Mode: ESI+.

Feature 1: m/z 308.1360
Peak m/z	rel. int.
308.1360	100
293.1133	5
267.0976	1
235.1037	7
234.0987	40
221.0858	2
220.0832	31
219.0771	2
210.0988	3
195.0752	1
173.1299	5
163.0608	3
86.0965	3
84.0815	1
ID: Fragments with one fitting formula: 163.0608 C6H11O5+, 86.0965 C5H12N+. Formula: undetermined. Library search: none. Observed at 62 s.

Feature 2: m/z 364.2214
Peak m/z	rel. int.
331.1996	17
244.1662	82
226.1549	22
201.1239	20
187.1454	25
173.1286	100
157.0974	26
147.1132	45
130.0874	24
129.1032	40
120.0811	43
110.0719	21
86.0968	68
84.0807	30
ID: Fragments with one fitting formula: 173.1286 C8H17N2O2+, 157.0974 C7H13N2O2+, 147.1132 C6H15N2O2+, 110.0719 C5H8N3+, 86.0968 C5H12N+, 84.0807 C5H10N+. Formula: undetermined. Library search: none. Observed at 206 s.

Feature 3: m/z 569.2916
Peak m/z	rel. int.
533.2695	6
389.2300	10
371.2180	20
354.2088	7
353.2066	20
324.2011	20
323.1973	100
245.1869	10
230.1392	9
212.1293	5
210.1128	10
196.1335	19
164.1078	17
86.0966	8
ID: Losses from the precursor: C12H20O10 to 245.1869. Fragments with one fitting formula: 164.1078 C10H14NO+, 86.0966 C5H12N+. Candidate ion formulas, none certain: C28H45N2O8S+, score 0.09. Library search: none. Observed at 208 s.

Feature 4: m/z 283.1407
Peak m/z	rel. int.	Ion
283.1412	38	C12H19N4O4+ (precursor)
197.1381	14
180.1134	30	C9H14N3O+
170.0929	79	C7H12N3O2+
153.0648	38
152.0564	75
150.0774	19	C5H12NO4+
136.0756	46	C8H10NO+
126.1030	45	C6H12N3+
110.0708	27	C5H8N3+
109.0765	100	C6H9N2+
96.0682	22
91.0541	16	C7H7+
84.0818	19	C5H10N+
ID: Likely formula C12H18N4O4 ([M+H]+, ion C12H19N4O4+). Observed at 52 s.
Ranked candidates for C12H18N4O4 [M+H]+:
- 0.12 CC(=O)NCCC(=O)NC(Cc1cncn1C)C(=O)O (in silico)
- 0.07 Cn1cncc1CC(NC(=O)CCCNC=O)C(=O)O (in silico)
- 0.03 CC(=O)NC(C)C(=O)NC(Cc1cn(C)cn1)C(=O)O (in silico)
- 0.78 something else

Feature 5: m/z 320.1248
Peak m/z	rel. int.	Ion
244.1648	10
188.0714	100	C11H10NO2+
159.0916	22	C10H11N2+
157.0760	20	C10H9N2+
146.0598	55	C9H8NO+
143.1176	25
143.0439	13
132.0821	13
130.0662	34	C9H8N+
129.1022	14	C6H13N2O+
120.0813	24
110.0697	20
86.0968	21	C5H12N+
84.0806	10	C5H10N+
ID: [M+H]+ of C15H17N3O5; a weak lead is aspartyltryptophan, NC(CC(=O)O)C(=O)NC(Cc1c[nH]c2ccccc12)C(=O)O or something close to it. Observed at 207 s.
Ranked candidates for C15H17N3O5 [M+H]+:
- 0.54 aspartyltryptophan, NC(CC(=O)O)C(=O)NC(Cc1c[nH]c2ccccc12)C(=O)O
- 0.04 NC(CC(=O)NC(Cc1c[nH]c2ccccc12)C(=O)O)C(=O)O
- 0.42 something else

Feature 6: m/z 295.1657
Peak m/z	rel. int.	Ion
231.1136	8	C13H15N2O2+ (C2H8O2 lost)
182.0843	9
167.0898	9
166.0859	34	C9H12NO2+
165.0546	13	C9H9O3+
164.0933	41
156.0776	8
136.0761	18	C8H10NO+
121.0856	8
120.0807	100
110.0707	7
86.0967	40	C5H12N+
84.0804	7	C5H10N+
84.0444	25	C4H6NO+
ID: Likely formula C15H22N2O4 ([M+H]+, ion C15H23N2O4+). Observed at 179 s.
Ranked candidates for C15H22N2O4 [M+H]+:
- 0.14 2-(6-aminohexanoylamino)-3-(4-hydroxyphenyl)propanoic acid, NCCCCCC(=O)NC(Cc1ccc(O)cc1)C(=O)O
- 0.13 H-Leu-Tyr-OH, CC(C)CC(N)C(=O)NC(Cc1ccc(O)cc1)C(=O)O
- 0.04 Ile-Tyr, CCC(C)C(N)C(=O)NC(Cc1ccc(O)cc1)C(=O)O
- 0.69 something else

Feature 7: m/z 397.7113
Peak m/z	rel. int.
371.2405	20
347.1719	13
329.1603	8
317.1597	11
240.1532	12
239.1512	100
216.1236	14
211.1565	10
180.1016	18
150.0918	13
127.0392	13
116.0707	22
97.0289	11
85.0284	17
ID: Fragments with one fitting formula: 150.0918 C9H12NO+, 127.0392 C6H7O3+, 116.0707 C5H10NO2+, 97.0289 C5H5O2+, 85.0284 C4H5O2+. Formula: undetermined. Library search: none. Observed at 197 s.

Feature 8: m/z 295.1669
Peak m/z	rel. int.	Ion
202.1081	6	C9H16NO4+ (C6H7N lost)
145.0508	6	C6H9O4+
137.0789	6
136.0759	100	C8H10NO+
130.0859	6	C6H12NO2+
129.1038	18
120.0812	30
119.0479	21
116.0684	7
110.0717	13
102.0912	6	C5H12NO+
91.0551	16	C7H7+
86.0968	9	C5H12N+
84.0811	13	C5H10N+
ID: Likely H-Tyr-Leu-OH, CC(C)CC(NC(=O)C(N)Cc1ccc(O)cc1)C(=O)O or a close isomer (C15H22N2O4, [M+H]+). Observed at 210 s.
Ranked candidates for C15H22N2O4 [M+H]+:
- 0.37 H-Tyr-Leu-OH, CC(C)CC(NC(=O)C(N)Cc1ccc(O)cc1)C(=O)O
- 0.09 H-Tyr-Ile-OH, CCC(C)C(NC(=O)C(N)Cc1ccc(O)cc1)C(=O)O
- 0.54 something else

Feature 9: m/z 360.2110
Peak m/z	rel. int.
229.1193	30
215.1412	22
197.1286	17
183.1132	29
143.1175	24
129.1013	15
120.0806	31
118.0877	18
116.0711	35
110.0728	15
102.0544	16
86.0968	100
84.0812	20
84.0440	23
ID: Fragments with one fitting formula: 116.0711 C5H10NO2+, 86.0968 C5H12N+, 84.0812 C5H10N+, 84.0440 C4H6NO+. Formula: undetermined. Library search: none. Observed at 216 s.

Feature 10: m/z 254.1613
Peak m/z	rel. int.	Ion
254.1630	9	C11H20N5O2+ (precursor)
196.1169	7
195.1134	65	C10H15N2O2+ (CH5N3 lost)
167.1187	21	C9H15N2O+ (C2H5N3O lost)
165.0540	8
138.0479	5
137.0457	100	C5H5N4O+
136.0754	14	C8H10NO+
135.0696	6
125.0711	19	C6H9N2O+
120.0818	18
119.0501	6	C8H7O+
103.0546	8	C8H7+
98.0604	5	C5H8NO+
ID: Likely formula C11H19N5O2 ([M+H]+, ion C11H20N5O2+). Observed at 67 s.
Ranked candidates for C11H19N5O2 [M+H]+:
- 0.51 Verpacamide A, NC(N)=NCCCC1NC(=O)C2CCCN2C1=O
- 0.49 something else

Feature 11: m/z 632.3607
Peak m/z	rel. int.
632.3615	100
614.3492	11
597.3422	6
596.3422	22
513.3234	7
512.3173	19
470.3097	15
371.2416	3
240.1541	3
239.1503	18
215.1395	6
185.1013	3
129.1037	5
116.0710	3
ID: Losses from the precursor: H2O to 614.3492. Fragments with one fitting formula: 116.0710 C5H10NO2+. Formula: undetermined. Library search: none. Observed at 201 s.

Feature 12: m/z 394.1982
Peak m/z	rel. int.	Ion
233.1660	11	C14H21N2O+
213.0897	8
209.1312	8
150.0592	8
147.1132	11	C6H15N2O2+
136.0755	26	C8H10NO+
129.1023	11	C6H13N2O+
121.0853	9
120.0813	100
116.0708	12	C5H10NO2+
110.0711	19	C5H8N3+
86.0966	34	C5H12N+
84.0820	9	C5H10N+
84.0440	8	C4H6NO+
ID: Likely formula C19H27N3O6 ([M+H]+, ion C19H28N3O6+). Observed at 216 s.
Ranked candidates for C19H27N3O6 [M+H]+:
- 0.15 Leu-Phe-Asp, CC(C)CC(N)C(=O)NC(Cc1ccccc1)C(=O)NC(CC(=O)O)C(=O)O
- 0.13 Phe-Leu-Asp, CC(C)CC(NC(=O)C(N)Cc1ccccc1)C(=O)NC(CC(=O)O)C(=O)O
- 0.12 Leu-Asp-Phe, CC(C)CC(N)C(=O)NC(CC(=O)O)C(=O)NC(Cc1ccccc1)C(=O)O
- 0.10 Asp-Leu-Phe, CC(C)CC(NC(=O)C(N)CC(=O)O)C(=O)NC(Cc1ccccc1)C(=O)O
- 0.04 Phe-Ile-Asp, CCC(C)C(NC(=O)C(N)Cc1ccccc1)C(=O)NC(CC(=O)O)C(=O)O
- 0.46 something else

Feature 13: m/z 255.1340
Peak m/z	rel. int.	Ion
175.1233	33	C11H15N2+ (CH4O4 lost)
163.1236	8	C10H15N2+ (C2H4O4 lost)
158.0958	10	C11H12N+ (CH7NO4 lost)
149.1162	11
148.1122	100	C10H14N+
146.0972	7	C10H12N+
143.0731	7
134.0950	6
133.0893	11	C9H11N+•
132.0803	6	C9H10N+
121.0848	5
120.0811	24
94.0654	14	C6H8N+
84.0816	7	C5H10N+
ID: Likely formula C12H18N2O4 ([M+H]+, ion C12H19N2O4+). Observed at 129 s.
Ranked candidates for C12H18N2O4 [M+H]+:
- 0.30 pyrraline, NC(CCCCn1c(C=O)ccc1CO)C(=O)O
- 0.70 something else

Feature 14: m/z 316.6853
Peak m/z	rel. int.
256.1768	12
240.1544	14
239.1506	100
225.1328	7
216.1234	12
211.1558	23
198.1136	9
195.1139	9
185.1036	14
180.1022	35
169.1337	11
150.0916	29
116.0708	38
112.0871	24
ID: Fragments with one fitting formula: 116.0708 C5H10NO2+, 112.0871 C5H10N3+. Formula: undetermined. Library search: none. Observed at 198 s.

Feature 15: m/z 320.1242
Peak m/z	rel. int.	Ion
188.0706	100	C11H10NO2+
169.0764	10	C11H9N2+
159.0923	30	C10H11N2+
158.0887	10
157.0764	9	C10H9N2+
146.0607	43	C9H8NO+
144.0813	13	C10H10N+
143.1180	17
132.0800	9
130.0654	21	C9H8N+
129.1029	9	C6H13N2O+
120.0804	10
110.0692	10
86.0970	26	C5H12N+
ID: [M+H]+ of C15H17N3O5; a weak lead is aspartyltryptophan, NC(CC(=O)O)C(=O)NC(Cc1c[nH]c2ccccc12)C(=O)O or something close to it. Observed at 209 s.
Ranked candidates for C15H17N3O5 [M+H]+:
- 0.58 aspartyltryptophan, NC(CC(=O)O)C(=O)NC(Cc1c[nH]c2ccccc12)C(=O)O
- 0.04 NC(CC(=O)NC(Cc1c[nH]c2ccccc12)C(=O)O)C(=O)O
- 0.38 something else

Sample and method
Species: Kyphosus
Mass spectrometer: maXis
Extract: 50% MeOH/H2O
Gut section: midgut 3
Method: polar C18, ESI positive, DDA, maXis HD
Material: gut digesta
Dataset: Fishgut Samples from Kona June 2019
